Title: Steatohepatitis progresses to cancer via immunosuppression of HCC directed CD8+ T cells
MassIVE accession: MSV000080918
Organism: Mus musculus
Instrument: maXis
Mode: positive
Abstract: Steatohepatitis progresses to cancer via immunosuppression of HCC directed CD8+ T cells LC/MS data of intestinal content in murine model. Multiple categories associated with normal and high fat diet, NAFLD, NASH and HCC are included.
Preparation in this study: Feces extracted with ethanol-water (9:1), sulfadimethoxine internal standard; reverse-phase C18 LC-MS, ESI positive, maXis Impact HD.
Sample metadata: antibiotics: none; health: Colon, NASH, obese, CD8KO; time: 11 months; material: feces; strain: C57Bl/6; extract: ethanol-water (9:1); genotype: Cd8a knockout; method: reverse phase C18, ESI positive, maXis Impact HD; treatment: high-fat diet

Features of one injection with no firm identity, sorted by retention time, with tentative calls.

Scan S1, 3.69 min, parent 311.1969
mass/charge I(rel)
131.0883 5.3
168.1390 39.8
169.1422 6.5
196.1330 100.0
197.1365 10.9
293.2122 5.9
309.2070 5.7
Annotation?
Best ion formula, uncertain: C16H27N2O4+. This scan alone may not settle the call.

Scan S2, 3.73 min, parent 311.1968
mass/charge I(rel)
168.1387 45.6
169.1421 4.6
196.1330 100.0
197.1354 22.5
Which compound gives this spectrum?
Best ion formula, uncertain: C16H27N2O4+. This scan alone may not settle the call.

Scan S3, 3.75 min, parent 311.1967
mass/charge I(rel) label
168.1383 39.2 C10H18NO+ (C6H9NO3 lost)
169.1411 7.8
196.1333 100.0 C11H18NO2+ (C5H9NO2 lost)
197.1361 13.5
311.1968 7.7 precursor
Which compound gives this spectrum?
Likely formula C16H26N2O4 ([M+H]+, ion C16H27N2O4+). Likely class: Carboxylic acids and derivatives.
Chance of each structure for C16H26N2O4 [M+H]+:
- CC(C)(C)CC(=O)N1CCCC1C(=O)N1CCC(C(=O)O)C1 (13%)
- CCCCCC(=O)N1CCCC1C(=O)N1CCCC1C(=O)O (in silico) (6%)
- not listed (81%)

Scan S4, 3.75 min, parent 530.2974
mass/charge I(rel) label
86.0984 12.7
116.0716 16.8 C5H10NO2+
120.0820 30.3 C8H10N+
150.0603 12.2
171.1134 15.3 C8H15N2O2+
215.1371 18.8
217.1330 48.2
229.1525 14.0
245.1281 26.9
263.1381 18.5
275.1360 11.6 C10H19N4O5+
319.1652 12.1
360.1920 26.0 C19H26N3O4+ (C8H14N2O2 lost)
415.2305 20.4
416.2289 12.2
528.2260 11.6
528.2607 14.9
530.3010 100.0 precursor
Annotation?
Best ion formula, uncertain: C27H40N5O6+.
Chance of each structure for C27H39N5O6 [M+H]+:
- CC(C)CC(N)C(=O)NCC(=O)N1CCCC1C(=O)NC(Cc1ccccc1)C(=O)N1CCCC1C(=O)O (in silico) (5%)
- CC(NC(=O)C(N)C(C)C)C(=O)N1CCCC1C(=O)NC(Cc1ccccc1)C(=O)N1CCCC1C(=O)O (3%)
- CNCCCCC(NC=O)C(=O)N1CCCC1C(=O)NC(Cc1ccccc1)C(=O)N1CCCC1C(=O)O (in silico) (3%)
- not listed (89%)

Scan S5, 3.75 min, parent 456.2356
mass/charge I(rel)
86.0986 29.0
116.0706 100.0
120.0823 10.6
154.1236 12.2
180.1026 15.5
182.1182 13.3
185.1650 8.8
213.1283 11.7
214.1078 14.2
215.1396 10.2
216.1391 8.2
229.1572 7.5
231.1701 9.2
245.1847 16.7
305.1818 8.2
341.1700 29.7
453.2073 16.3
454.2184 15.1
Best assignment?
Small ions: 154.1236 C9H16NO+, 116.0706 C5H10NO2+.

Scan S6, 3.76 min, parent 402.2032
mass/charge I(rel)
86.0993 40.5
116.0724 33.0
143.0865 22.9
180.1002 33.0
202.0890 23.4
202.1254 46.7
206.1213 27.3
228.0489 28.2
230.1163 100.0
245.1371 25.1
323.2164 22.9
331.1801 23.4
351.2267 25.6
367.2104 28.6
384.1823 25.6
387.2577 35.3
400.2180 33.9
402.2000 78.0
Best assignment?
Small ions: 143.0865 C11H11+.

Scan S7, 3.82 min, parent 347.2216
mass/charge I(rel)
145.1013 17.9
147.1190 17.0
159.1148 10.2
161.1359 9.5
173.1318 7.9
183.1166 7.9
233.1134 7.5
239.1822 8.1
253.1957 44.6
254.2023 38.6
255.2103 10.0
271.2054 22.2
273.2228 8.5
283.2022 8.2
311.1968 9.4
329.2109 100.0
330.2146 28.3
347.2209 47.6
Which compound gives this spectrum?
The ion is C21H31O4+. This scan alone may not settle the call.

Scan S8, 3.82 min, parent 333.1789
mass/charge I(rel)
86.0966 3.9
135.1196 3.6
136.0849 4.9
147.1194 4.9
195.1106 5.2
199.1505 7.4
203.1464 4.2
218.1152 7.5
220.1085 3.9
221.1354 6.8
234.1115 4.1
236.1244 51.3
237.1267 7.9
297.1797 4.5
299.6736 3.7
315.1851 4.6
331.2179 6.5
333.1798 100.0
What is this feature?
Best ion formula, uncertain: C16H26N2NaO4+.

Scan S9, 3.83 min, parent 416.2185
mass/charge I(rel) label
86.0997 12.9
116.0710 12.4 C5H10NO2+
126.0926 64.7 C7H12NO+
126.1347 4.8
154.0863 100.0 C8H12NO2+
155.0869 11.5
212.0712 4.2 C13H10NO2+
213.1266 12.7 C13H15N3+•
217.0969 4.3
221.1155 4.7
225.1267 4.5
273.1591 15.6
301.1536 58.3
302.1268 5.1
302.1598 12.8
319.1951 5.0
381.1844 5.1 C22H25N2O4+ (H2O + NH3 lost)
414.2406 11.6
Which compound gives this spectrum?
Best ion formula, uncertain: C22H30N3O5+.

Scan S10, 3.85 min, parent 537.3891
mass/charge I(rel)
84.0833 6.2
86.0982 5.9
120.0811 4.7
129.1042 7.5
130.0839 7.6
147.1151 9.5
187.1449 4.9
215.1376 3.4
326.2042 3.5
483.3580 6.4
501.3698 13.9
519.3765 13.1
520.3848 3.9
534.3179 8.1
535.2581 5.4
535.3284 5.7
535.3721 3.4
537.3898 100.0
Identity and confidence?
The ion is C30H53N2O6+.

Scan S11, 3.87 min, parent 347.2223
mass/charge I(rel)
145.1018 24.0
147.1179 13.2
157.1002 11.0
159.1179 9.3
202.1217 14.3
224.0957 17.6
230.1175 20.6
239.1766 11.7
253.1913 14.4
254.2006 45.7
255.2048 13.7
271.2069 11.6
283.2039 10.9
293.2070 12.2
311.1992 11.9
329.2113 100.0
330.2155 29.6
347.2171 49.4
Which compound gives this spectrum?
The ion is C21H31O4+.

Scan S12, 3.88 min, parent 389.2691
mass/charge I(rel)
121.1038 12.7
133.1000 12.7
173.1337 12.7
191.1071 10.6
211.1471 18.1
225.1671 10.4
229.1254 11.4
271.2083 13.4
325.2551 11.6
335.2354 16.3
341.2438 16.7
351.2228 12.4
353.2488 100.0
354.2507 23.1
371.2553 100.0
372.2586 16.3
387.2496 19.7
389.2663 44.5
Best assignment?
The ion is C24H37O4+.

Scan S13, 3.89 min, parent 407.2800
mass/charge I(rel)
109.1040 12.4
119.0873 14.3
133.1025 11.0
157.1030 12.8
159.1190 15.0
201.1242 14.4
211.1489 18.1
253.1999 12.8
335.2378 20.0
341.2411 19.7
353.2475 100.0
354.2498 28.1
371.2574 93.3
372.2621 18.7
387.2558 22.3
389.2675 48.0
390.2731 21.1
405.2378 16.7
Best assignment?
The ion is C24H39O5+. This scan alone may not settle the call.

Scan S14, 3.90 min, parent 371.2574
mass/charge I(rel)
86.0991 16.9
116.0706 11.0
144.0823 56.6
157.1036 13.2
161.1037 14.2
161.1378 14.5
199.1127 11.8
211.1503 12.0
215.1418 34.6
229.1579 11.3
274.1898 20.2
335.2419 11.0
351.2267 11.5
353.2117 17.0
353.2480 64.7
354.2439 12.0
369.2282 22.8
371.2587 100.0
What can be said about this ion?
Best ion formula, uncertain: C24H35O3+.

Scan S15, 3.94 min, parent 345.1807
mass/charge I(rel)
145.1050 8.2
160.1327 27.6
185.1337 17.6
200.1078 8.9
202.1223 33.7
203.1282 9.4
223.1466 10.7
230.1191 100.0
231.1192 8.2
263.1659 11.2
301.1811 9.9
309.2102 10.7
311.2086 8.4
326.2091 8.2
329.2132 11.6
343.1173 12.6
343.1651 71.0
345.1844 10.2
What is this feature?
Likely formula C19H24N2O4 ([M+H]+, ion C19H25N2O4+).

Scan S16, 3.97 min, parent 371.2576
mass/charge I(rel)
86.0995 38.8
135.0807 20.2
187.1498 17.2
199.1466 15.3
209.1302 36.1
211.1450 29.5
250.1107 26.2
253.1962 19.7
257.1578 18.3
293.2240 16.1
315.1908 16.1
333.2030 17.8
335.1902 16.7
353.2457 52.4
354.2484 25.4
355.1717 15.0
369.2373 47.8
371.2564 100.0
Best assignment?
Unassigned.

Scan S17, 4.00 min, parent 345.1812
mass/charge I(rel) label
202.1221 45.4
203.1267 6.3
228.1031 4.5 C14H14NO2+ (C5H11NO2 lost)
230.1176 100.0 C14H16NO2+ (C5H9NO2 lost)
231.1225 15.4
345.1840 8.5 precursor
Annotation?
Likely formula C19H24N2O4 ([M+H]+, ion C19H25N2O4+). This scan alone may not settle the call.

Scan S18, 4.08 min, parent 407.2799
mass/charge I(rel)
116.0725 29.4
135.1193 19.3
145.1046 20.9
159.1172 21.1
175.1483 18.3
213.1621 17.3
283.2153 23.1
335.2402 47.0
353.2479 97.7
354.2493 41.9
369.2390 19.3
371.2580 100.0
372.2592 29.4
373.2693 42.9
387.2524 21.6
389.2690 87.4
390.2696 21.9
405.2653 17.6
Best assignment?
Likely formula C24H38O5 ([M+H]+, ion C24H39O5+).

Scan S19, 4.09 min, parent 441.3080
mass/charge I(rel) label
215.1390 100.0 C10H19N2O3+
216.1414 12.3
441.3065 23.9 precursor
Which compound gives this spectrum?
Likely formula C22H40N4O5 ([M+H]+, ion C22H41N4O5+). This scan alone may not settle the call.
Chance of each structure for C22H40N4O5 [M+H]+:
- CCC(C)C(NC(=O)C(N)CC(C)C)C(=O)N1CCCC1C(=O)NC(C(=O)O)C(C)C (in silico) (4%)
- CC(C)CC(N)C(=O)NC(CC(C)C)C(=O)N1CCCC1C(=O)NC(C(=O)O)C(C)C (in silico) (4%)
- CCC(C)C(N)C(=O)NC(C(=O)N1CCCC1C(=O)NC(C(=O)O)C(C)C)C(C)CC (in silico) (3%)
- not listed (89%)

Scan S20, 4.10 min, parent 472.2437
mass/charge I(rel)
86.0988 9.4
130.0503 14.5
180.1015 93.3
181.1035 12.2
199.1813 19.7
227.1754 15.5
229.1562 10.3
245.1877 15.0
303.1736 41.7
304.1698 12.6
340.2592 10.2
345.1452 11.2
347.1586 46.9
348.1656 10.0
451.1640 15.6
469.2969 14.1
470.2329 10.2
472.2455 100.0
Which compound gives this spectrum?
Small ions: 130.0503 C5H8NO3+.

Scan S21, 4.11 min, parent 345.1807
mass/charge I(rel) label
105.0736 5.9
116.0707 10.6 C5H10NO2+
117.0380 44.6
131.0480 19.1
133.1022 6.2 C10H13+
145.1045 7.0
200.1062 6.9
201.1232 6.4
202.1233 45.4 C13H16NO+ (C6H9NO3 lost)
203.1246 13.1
214.0896 15.1
215.0869 5.4 C17H11+ (C2H14N2O4 lost)
230.1179 100.0 C14H16NO2+ (C5H9NO2 lost)
231.1207 26.9
275.1970 11.0
289.1809 5.4 C18H25O3+ (CN2O lost)
309.2072 9.9
343.2215 5.9
What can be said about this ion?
Likely formula C19H24N2O4 ([M+H]+, ion C19H25N2O4+).

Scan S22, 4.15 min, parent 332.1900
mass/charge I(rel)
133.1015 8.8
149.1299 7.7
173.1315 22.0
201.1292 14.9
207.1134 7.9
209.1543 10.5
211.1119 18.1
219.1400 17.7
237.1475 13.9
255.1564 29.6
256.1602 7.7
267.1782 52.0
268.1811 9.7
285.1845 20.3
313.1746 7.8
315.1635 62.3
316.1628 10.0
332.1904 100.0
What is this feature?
Best ion formula, uncertain: C16H30NO4S+. This scan alone may not settle the call.

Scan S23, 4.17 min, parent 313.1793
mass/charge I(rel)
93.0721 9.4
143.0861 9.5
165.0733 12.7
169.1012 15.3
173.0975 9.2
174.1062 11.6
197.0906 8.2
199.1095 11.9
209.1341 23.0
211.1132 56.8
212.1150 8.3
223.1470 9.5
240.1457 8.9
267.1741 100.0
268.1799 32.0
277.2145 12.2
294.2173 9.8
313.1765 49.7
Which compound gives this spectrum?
Best ion formula, uncertain: C20H25O3+.

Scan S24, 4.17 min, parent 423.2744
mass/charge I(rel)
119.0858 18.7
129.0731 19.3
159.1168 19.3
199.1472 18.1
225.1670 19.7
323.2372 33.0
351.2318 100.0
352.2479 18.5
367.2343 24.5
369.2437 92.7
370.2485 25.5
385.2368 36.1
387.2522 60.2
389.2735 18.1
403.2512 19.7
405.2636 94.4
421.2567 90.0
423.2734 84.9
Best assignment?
Precursor loses 3 H2O to 369.2437. Small ions: 159.1168 C12H15+, 119.0858 C9H11+.

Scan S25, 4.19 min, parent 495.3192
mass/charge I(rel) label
116.0699 5.4
184.0728 14.0 C7H10N3O3+
184.1334 6.0 C10H18NO2+
185.1337 4.6 C14H17+
190.0932 6.2
197.1285 6.3 C10H17N2O2+
213.1234 100.0 C10H17N2O3+
214.1269 9.3
312.1915 10.1
414.2282 4.2
460.3042 4.3
Best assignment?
Best ion formula, uncertain: C25H43N4O6+.
